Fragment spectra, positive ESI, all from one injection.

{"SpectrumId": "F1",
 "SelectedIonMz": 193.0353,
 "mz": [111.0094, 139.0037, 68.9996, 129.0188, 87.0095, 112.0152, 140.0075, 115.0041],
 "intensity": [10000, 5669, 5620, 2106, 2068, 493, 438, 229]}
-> The ion is C6H9O7+. Another ion of the same compound would help confirm this. Much of the strong signal is not assigned to this ion. Retention time: 0.3 min.

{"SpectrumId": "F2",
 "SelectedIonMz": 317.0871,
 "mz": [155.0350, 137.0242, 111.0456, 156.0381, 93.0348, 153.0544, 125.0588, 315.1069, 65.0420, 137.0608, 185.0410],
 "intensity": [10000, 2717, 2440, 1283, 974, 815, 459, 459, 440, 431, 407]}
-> Losses from the precursor: C6H10O5 to 155.0350, C6H12O6 to 137.0242. Fragments with one fitting formula: 111.0456 C6H7O2+, 93.0348 C6H5O+. Retention time: 0.7 min.

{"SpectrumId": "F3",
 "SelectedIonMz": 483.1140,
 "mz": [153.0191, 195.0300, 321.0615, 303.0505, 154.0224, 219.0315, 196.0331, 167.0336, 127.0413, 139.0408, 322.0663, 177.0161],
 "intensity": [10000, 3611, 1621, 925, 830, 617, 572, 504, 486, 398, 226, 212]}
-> Tentatively O=C1c2c(O)cc(O)cc2OC(c2cc(O)c(O)c(OC3OC(CO)C(O)C(O)C3O)c2)C1O or a related isomer (C21H22O13, [M+H]+). Confidence 0.50. Retention time: 1.9 min.
Peak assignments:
- 321.0615 = C15H13O8+
- 303.0505 = C15H11O7+
- 195.0300 = C9H7O5+
- 153.0191 = C7H5O4+

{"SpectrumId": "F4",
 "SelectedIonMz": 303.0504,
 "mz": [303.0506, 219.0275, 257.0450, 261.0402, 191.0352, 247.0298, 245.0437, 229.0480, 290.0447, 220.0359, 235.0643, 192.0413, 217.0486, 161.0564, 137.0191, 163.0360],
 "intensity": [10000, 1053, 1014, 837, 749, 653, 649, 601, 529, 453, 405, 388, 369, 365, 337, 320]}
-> The ion is C15H11O7+. Retention time: 3.0 min.

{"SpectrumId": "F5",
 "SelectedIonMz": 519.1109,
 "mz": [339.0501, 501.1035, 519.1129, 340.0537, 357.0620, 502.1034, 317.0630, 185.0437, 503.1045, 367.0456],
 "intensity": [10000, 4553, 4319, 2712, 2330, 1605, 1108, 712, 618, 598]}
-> Likely formula C22H24O13 ([M+Na]+, ion C22H24NaO13+). Confidence 0.75. Retention time: 3.1 min.
Peak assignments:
- 519.1129 = precursor
- 501.1035 = C22H22NaO12+
- 339.0501 = C16H12NaO7+
- 317.0630 = C14H14NaO7+
- 185.0437 = C6H10NaO5+

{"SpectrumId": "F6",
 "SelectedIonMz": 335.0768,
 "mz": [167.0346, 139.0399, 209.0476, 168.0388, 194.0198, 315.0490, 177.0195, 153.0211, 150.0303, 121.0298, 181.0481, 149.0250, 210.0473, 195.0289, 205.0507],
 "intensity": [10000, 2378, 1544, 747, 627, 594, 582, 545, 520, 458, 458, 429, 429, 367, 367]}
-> Likely formula C16H14O8 ([M+H]+, ion C16H15O8+). Confidence 0.89. Retention time: 3.3 min.
Peak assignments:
- 177.0195 = C9H5O4+
- 167.0346 = C8H7O4+
- 149.0250 = C8H5O3+
- 139.0399 = C7H7O3+
- 121.0298 = C7H5O2+

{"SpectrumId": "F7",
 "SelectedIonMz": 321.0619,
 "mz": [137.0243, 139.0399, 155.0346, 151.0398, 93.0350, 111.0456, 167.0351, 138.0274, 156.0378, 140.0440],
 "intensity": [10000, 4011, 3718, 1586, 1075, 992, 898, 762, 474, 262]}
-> Likely formula C15H12O8 ([M+H]+, ion C15H13O8+). Confidence 0.87. Retention time: 3.5 min.
Peak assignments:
- 167.0351 = C8H7O4+
- 155.0346 = C7H7O4+
- 151.0398 = C8H7O3+
- 139.0399 = C7H7O3+
- 137.0243 = C7H5O3+
- 111.0456 = C6H7O2+
- 93.0350 = C6H5O+

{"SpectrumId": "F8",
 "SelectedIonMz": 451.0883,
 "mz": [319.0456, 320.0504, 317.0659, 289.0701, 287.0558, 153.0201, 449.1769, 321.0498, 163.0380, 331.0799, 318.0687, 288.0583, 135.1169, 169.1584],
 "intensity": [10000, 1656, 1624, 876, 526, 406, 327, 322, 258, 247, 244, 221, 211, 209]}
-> Tentatively Myricetin-3-O-xyloside, O=c1c(OC2OCC(O)C(O)C2O)c(-c2cc(O)c(O)c(O)c2)oc2cc(O)cc(O)c12 or a related isomer (C20H18O12, [M+H]+). Class: Flavonoids. Confidence 0.64. Retention time: 3.7 min.
Peak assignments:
- 319.0456 = C15H11O8+
- 317.0659 = C16H13O7+
- 287.0558 = C15H11O6+
- 153.0201 = C7H5O4+

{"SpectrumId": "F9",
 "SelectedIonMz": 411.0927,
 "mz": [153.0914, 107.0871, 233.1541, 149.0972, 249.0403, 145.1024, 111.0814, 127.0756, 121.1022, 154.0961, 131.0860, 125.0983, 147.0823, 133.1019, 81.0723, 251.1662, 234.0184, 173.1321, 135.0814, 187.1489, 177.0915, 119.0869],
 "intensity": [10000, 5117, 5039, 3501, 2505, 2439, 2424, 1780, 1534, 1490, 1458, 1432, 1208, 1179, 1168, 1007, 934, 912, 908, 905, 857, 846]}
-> Losses from the precursor: C6H10O5 to 249.0403. Fragments with one fitting formula: 145.1024 C11H13+, 133.1019 C10H13+, 131.0860 C10H11+, 121.1022 C9H13+, 119.0869 C9H11+, 111.0814 C7H11O+, 107.0871 C8H11+. Retention time: 3.8 min.

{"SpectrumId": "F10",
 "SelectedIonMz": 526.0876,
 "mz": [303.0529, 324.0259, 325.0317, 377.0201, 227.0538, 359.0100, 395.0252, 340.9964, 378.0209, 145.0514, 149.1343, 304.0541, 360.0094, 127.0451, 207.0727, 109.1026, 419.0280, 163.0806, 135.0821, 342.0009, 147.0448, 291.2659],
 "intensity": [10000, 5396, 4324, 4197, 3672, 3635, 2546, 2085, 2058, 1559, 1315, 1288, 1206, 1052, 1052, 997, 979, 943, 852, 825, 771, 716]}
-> Fragments with one fitting formula: 149.1343 C11H17+, 135.0821 C9H11O+, 109.1026 C8H13+. Retention time: 4.2 min.

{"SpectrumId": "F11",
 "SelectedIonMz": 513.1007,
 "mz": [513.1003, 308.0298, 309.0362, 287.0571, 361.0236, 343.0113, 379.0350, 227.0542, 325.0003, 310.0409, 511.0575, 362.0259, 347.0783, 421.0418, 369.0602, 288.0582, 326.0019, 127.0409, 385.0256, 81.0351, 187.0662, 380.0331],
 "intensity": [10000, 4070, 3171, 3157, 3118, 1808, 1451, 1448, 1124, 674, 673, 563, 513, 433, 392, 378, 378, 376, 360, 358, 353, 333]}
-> Tentative composition C23H22NaO12+. Class: Flavonoids. Confidence 0.78. Retention time: 4.3 min.
Ranked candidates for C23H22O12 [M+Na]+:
- CC(=O)OCC1OC(Oc2ccc3c(=O)cc(-c4ccc(O)c(O)c4)oc3c2O)C(O)C(O)C1O (0.07)
- CC(=O)OCC1OC(Oc2cc(O)c3c(=O)c(C4(O)C=CC(=O)C=C4)coc3c2)C(O)C(O)C1O (0.05)
- CC(=O)C(O)C1OC(Oc2c(-c3ccc(O)cc3)oc3cc(O)cc(O)c3c2=O)C(O)C(O)C1O (0.04)
- none of these (0.84)
Peak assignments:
- 513.1003 = precursor
- 347.0783 = C17H15O8+
- 308.0298 = C15H9NaO6+•
- 287.0571 = C15H11O6+
- 227.0542 = C8H12NaO6+

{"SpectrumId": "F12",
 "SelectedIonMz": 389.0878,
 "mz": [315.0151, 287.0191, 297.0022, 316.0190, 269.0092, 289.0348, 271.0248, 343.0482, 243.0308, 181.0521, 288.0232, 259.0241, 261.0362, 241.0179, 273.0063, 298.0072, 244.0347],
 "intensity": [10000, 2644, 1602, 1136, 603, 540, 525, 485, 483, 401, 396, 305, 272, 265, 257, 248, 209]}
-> Tentative formulas, best first: C17H17ClF3N2O3+ (90% of fragment height). Retention time: 4.8 min.

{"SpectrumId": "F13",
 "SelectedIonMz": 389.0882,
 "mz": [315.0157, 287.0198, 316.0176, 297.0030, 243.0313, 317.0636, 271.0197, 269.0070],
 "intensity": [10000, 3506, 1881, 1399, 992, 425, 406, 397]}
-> Tentative formulas, best first: C17H17ClF3N2O3+ (87% of fragment height). Retention time: 5.5 min.

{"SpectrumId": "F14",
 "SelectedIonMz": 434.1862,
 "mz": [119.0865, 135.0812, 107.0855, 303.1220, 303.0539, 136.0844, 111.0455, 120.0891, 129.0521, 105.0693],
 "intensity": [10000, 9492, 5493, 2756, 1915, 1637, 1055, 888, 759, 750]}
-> Fragments with one fitting formula: 119.0865 C9H11+, 111.0455 C6H7O2+, 107.0855 C8H11+. Retention time: 6.3 min.

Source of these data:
Source given for the study: food metagenome
MS platform: maXis
Extract: ethanol-water (19:1)
Material: Blueberries_raw
Method: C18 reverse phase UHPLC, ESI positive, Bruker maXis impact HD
Food category: food_source_plant
Setting: solid material, frozen
Dataset: GFOP - Food - Beverage - Data set 1
Repository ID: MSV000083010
